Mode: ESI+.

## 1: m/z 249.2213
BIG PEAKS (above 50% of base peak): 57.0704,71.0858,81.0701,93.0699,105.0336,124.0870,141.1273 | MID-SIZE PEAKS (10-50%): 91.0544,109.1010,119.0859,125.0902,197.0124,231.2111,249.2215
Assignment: The ion is C17H29O+. Eluted at 3.8 min.
Peaks:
  57.0704: C4H9+
  71.0858: C5H11+
  81.0701: C6H9+
  91.0544: C7H7+
  93.0699: C7H9+
  109.1010: C8H13+
  119.0859: C9H11+
  141.1273: C9H17O+
  231.2111: C17H27+ loss of H2O
  249.2215: C17H29O+ precursor

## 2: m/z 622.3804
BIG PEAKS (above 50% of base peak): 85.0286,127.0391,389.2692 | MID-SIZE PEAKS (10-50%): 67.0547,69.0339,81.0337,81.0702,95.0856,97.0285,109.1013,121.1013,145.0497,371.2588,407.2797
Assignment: Tentatively CCCCCC=CCC=CCCCCCCCC(=O)OCC1(OC2OC(CO)C(O)C(O)C2O)OC(CO)C(O)C1O or a related isomer (C30H52O12, [M+NH4]+). Eluted at 4.0 min.
Peaks:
  67.0547: C5H7+
  69.0339: C4H5O+
  81.0337: C5H5O+
  81.0702: C6H9+
  85.0286: C4H5O2+
  95.0856: C7H11+
  97.0285: C5H5O2+
  109.1013: C8H13+
  121.1013: C9H13+
  127.0391: C6H7O3+
  145.0497: C6H9O4+

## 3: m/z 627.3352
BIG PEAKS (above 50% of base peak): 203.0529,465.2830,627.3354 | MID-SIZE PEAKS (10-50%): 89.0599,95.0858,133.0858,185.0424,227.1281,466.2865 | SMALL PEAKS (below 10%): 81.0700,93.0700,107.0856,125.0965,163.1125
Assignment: C30H52NaO12+; most likely C30H52O12 as [M+Na]+. No structure assigned. Eluted at 4.0 min.
Peaks:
  81.0700: C6H9+
  89.0599: C4H9O2+
  93.0700: C7H9+
  95.0858: C7H11+
  107.0856: C8H11+
  125.0965: C8H13O+
  133.0858: C6H13O3+
  163.1125: C11H15O+
  185.0424: C6H10NaO5+
  203.0529: C6H12NaO6+
  227.1281: C12H19O4+
  465.2830: C24H42NaO7+
  627.3354: C30H52NaO12+ precursor
Structure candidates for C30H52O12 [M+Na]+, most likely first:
  CCCCCC=CCC=CCCCCCCCC(=O)OCC1(OC2OC(CO)C(O)C(O)C2O)OC(CO)C(O)C1O 21%
  CCCCCC=CCC=CCCCCCCCC(=O)OC1C(O)C(CO)OC1(CO)OC1OC(CO)C(O)C(O)C1O 8%
  CCCCCC=CCC=CCCCCCCCC(=O)OCC1OC(OC2(CO)OC(CO)C(O)C2O)C(O)C(O)C1O 6%
  CCCCCC=CCC=CCCCCCCCC(=O)OCC1OC(CO)(OC2OC(CO)C(O)C(O)C2O)C(O)C1O 5%
  other 60%

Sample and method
Source: Homo sapiens
Acquired on: Q Exactive
Study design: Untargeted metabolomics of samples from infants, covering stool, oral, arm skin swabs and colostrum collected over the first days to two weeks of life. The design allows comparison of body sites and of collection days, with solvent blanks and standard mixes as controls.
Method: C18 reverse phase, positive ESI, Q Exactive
Extract: ethanol-water (9:1)
Time: day 3
Material: oral cavity swab
